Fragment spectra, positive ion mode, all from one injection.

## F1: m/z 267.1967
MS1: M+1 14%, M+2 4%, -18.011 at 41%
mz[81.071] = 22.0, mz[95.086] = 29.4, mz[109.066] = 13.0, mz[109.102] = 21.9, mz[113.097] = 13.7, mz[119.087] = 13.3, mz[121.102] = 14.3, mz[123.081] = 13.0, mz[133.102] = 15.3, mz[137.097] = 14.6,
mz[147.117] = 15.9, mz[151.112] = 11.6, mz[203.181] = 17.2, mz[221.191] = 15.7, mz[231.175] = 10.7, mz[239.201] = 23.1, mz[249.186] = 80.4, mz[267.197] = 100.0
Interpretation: Composition C16H27O3+; not identified further. Retention time: 14.7 min. CE 25.
Assigned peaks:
267.197: C16H27O3+ precursor
203.181: C15H23+ (loss of CH2O2 + H2O)
151.112: C10H15O+
147.117: C11H15+
137.097: C9H13O+
133.102: C10H13+
123.081: C8H11O+
121.102: C9H13+
119.087: C9H11+
113.097: C7H13O+
109.102: C8H13+
109.066: C7H9O+
95.086: C7H11+
81.071: C6H9+

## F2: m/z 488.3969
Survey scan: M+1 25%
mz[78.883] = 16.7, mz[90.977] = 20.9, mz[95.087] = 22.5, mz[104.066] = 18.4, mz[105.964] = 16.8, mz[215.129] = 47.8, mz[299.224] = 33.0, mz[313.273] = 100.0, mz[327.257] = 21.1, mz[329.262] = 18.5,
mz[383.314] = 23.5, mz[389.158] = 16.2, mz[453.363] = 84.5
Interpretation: Composition C27H54NO6+; not identified further. This scan alone may not settle the call. Retention time: 14.6 min. CE 25.

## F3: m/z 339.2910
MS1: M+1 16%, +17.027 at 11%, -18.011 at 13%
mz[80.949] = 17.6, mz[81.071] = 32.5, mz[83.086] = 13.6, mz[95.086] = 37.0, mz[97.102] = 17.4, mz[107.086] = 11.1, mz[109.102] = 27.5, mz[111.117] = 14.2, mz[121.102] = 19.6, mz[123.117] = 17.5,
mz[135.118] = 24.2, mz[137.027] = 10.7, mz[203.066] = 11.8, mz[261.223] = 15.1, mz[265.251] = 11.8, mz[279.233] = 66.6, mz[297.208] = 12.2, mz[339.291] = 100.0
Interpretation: Composition C21H39O3+; not identified further. Retention time: 14.6 min. CE 25.
Assigned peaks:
339.291: C21H39O3+ precursor
261.223: C18H29O+ (loss of C3H10O2)
135.118: C10H15+
123.117: C9H15+
121.102: C9H13+
111.117: C8H15+
109.102: C8H13+
107.086: C8H11+
97.102: C7H13+
95.086: C7H11+
83.086: C6H11+
81.071: C6H9+

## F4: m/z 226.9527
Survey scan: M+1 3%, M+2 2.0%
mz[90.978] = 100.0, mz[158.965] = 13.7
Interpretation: Reads as salt cluster ion (C3HO4F3Na3+). Retention time: 14.6 min. CE 25.

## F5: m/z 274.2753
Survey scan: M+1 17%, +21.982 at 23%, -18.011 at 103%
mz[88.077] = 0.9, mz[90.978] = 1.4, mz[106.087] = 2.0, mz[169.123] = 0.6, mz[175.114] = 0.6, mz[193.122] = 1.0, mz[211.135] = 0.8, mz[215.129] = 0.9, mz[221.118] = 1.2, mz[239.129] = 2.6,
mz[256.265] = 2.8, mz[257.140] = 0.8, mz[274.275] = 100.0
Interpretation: Composition C16H36NO2+; not identified further. Retention time: 14.6 min. CE 25.

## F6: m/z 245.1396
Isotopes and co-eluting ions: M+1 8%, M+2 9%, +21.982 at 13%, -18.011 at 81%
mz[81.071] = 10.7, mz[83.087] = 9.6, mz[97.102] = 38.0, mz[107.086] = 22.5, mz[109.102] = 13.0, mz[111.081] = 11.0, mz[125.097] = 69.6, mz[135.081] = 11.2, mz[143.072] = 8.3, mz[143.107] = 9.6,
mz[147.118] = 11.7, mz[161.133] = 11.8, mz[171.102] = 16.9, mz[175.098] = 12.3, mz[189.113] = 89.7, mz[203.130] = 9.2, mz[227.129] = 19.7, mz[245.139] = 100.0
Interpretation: Precursor loses H2O to 227.129, C2H2O to 203.130, C6H10O5 to 83.087. By mass alone: 125.097 C8H13O+, 111.081 C7H11O+, 109.102 C8H13+, 107.086 C8H11+, 97.102 C7H13+, 83.087 C6H11+, 81.071 C6H9+. Retention time: 14.5 min. CE 25.

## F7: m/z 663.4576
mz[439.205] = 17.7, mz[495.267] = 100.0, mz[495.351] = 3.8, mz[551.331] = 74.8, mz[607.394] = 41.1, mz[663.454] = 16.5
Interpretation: [M+H]+ of C42H63O4P; best candidate, uncertain: Tris(2,4-di-tert-butylphenyl)phosphate, CC(C)(C)c1ccc(OP(=O)(Oc2ccc(C(C)(C)C)cc2C(C)(C)C)Oc2ccc(C(C)(C)C)cc2C(C)(C)C)c(C(C)(C)C)c1. The spectrum may be mixed. Retention time: 14.6 min. CE 25.

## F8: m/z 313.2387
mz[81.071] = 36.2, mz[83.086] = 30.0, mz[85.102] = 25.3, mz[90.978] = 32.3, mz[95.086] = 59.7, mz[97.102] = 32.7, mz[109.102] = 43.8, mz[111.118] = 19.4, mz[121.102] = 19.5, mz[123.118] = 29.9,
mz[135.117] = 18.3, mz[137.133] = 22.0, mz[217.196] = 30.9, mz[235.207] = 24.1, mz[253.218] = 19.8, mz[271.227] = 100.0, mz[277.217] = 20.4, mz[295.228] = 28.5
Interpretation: Composition C18H33O4+; not identified further. The spectrum may be mixed. Retention time: 14.7 min. CE 25.
Assigned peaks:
253.218: C16H29O2+ (loss of C2H4O2)
235.207: C16H27O+ (loss of C2H6O3)
217.196: C16H25+ (loss of C2H8O4)
137.133: C10H17+
135.117: C10H15+
123.118: C9H15+
121.102: C9H13+
111.118: C8H15+
109.102: C8H13+
97.102: C7H13+
95.086: C7H11+
85.102: C6H13+
83.086: C6H11+
81.071: C6H9+

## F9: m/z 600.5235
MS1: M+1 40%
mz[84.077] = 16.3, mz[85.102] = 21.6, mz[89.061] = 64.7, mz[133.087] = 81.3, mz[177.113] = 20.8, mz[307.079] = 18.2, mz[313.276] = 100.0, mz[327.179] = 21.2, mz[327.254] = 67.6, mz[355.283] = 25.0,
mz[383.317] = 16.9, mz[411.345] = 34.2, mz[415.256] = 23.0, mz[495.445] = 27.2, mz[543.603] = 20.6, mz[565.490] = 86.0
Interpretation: Tentative composition C35H70NO6+. Retention time: 14.8 min. CE 25.

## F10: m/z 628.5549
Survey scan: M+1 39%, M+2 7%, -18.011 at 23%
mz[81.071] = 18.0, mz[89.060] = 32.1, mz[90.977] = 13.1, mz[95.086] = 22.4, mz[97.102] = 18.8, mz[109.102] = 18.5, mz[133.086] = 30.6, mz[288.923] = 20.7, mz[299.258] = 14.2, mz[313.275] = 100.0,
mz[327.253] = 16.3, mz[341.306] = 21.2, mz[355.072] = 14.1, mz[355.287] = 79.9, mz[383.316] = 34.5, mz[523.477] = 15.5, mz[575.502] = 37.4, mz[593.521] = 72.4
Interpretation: Tentative composition C37H74NO6+. Retention time: 14.8 min. CE 25.

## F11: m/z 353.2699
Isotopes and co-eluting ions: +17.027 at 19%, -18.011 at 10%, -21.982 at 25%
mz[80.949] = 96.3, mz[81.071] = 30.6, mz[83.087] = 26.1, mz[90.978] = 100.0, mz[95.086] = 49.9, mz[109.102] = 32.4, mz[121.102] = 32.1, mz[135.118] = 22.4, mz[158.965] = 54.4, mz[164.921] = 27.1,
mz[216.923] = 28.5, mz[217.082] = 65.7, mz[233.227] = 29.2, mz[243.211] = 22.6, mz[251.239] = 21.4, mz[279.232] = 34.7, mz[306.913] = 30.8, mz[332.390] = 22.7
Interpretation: By mass alone: 135.118 C10H15+, 109.102 C8H13+, 95.086 C7H11+, 83.087 C6H11+, 81.071 C6H9+. Retention time: 14.7 min. CE 25.

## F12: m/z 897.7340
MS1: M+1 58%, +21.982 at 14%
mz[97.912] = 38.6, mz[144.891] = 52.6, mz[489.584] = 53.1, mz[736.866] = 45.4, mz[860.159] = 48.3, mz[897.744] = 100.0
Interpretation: Composition C55H102KO6+; not identified further. This ion alone may not settle the call. Some main peaks are unassigned, so the spectrum may be mixed. Retention time: 14.8 min. CE 25.

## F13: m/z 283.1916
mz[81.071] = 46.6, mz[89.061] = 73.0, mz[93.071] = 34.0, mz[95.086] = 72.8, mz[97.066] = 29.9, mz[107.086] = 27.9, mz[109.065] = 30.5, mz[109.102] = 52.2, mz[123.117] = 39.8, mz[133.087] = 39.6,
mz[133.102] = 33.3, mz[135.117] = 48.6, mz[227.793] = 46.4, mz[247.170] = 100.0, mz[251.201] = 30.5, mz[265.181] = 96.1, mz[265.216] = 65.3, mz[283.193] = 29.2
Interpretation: C16H27O4+; most likely C16H26O4 as [M+H]+. No structure assigned. The spectrum may be mixed. Retention time: 14.6 min. CE 25.
Assigned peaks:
283.193: C16H27O4+ precursor
135.117: C10H15+
133.102: C10H13+
123.117: C9H15+
109.102: C8H13+
109.065: C7H9O+
107.086: C8H11+
97.066: C6H9O+
95.086: C7H11+
93.071: C7H9+
81.071: C6H9+

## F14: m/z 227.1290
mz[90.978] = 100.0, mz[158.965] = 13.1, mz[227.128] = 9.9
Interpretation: Tentative composition C12H19O4+. Some main peaks are unassigned, so the spectrum may be mixed. The spectrum may be mixed. Retention time: 14.7 min. CE 25.

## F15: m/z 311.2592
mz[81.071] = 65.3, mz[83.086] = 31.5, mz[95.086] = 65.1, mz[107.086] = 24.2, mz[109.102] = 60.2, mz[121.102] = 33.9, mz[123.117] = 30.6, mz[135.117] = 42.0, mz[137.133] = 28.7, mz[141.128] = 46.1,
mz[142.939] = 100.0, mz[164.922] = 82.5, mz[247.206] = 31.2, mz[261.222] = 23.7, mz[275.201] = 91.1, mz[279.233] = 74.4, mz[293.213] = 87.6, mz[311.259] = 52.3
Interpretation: Tentative composition C19H35O3+. The call may need more than this one scan. The spectrum may be mixed. Retention time: 14.9 min. CE 25.

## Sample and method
Source: Mus musculus
Mass spectrometer: Thermo Q Exactive Plus Orbitrap
Study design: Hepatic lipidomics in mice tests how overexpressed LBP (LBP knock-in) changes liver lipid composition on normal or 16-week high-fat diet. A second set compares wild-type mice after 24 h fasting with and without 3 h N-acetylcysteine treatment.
Material: liver
Time: 16 weeks
Method: positive mode, reversed phase C18
Genotype: wild type
Treatment: normal diet
Dataset: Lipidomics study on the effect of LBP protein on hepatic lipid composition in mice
